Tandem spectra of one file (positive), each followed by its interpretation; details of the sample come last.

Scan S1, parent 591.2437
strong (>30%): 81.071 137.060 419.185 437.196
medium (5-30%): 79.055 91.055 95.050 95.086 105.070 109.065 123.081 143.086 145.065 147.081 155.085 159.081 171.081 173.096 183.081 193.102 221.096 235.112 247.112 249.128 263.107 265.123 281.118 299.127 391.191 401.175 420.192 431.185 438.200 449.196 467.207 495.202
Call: Tentative composition C30H39O12+. (p = 0.80). Energy setting: 27.5.
Fragment ions: 79.055 C6H7+; 81.071 C6H9+; 91.055 C7H7+; 95.050 C6H7O+; 95.086 C7H11+; 105.070 C8H9+; 109.065 C7H9O+; 123.081 C8H11O+; 137.060 C8H9O2+; 143.086 C11H11+; 145.065 C10H9O+; 147.081 C10H11O+; 155.085 C12H11+; 159.081 C11H11O+; 171.081 C12H11O+; 173.096 C12H13O+; 183.081 C13H11O+; 193.102 C15H13+; 221.096 C16H13O+; 235.112 C17H15O+; 247.112 C18H15O+; 249.128 C18H17O+; 263.107 C18H15O2+; 265.123 C18H17O2+; 281.118 C18H17O3+; 299.127 C18H19O4+; 391.191 C25H27O4+; 431.185 C27H27O5+; 437.196 C26H29O6+; 449.196 C27H29O6+; 467.207 C27H31O7+; 495.202 C28H31O8+ loss of C2H8O4

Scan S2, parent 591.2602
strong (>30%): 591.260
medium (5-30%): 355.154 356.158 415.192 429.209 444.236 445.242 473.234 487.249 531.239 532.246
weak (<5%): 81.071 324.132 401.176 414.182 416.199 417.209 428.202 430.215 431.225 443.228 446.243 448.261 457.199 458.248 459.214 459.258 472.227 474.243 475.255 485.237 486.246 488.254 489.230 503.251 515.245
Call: Tentative composition C35H35N4O5+. (p = 0.56). Energy setting: 27.5.
Chance of each structure for C35H34N4O5 [M+H]+: C=CC1=C(C)C2=NC1=CC1=NC(=Cc3[nH]c(c(=C(O)CC(=O)OC)c3C)=CC3=NC(=C2)C(C)=C3CCC(=O)O)C(C=C)=C1C (0.07); C=Cc1c(C)c2cc3nc(c4c5nc(cc6[nH]c(cc1[nH]2)c(C)c6CC)C(C)=C5C(=O)OC(=O)C4)C1(CC1CC(=O)O)C3C (0.05); not listed (0.88)
Fragment ions: 81.071 C6H9+; 355.154 C21H23O5+; 414.182 C25H24N3O3+; 417.209 C28H25N4+; 428.202 C31H26NO+; 429.209 C29H25N4+; 431.225 C29H27N4+; 445.242 C32H31NO+•; 458.248 C33H32NO+; 472.227 C33H30NO2+; 474.243 C33H32NO2+; 489.230 C31H29N4O2+; 515.245 C33H31N4O2+ loss of C2H4O3; 531.239 C33H31N4O3+ loss of C2H4O2; 591.260 precursor

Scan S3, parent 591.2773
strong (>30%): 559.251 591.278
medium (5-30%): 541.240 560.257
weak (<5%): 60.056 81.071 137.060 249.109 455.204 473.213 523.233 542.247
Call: Tentative composition C29H44NaO11+. (p = 0.81). Energy setting: 27.5.
Fragment ions: 249.109 C12H18NaO4+; 559.251 C28H40NaO10+ loss of CH4O; 591.278 precursor

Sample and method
Organism listed for the study: Schisandra chinensis
Mass spectrometer: Q Exactive
Dataset: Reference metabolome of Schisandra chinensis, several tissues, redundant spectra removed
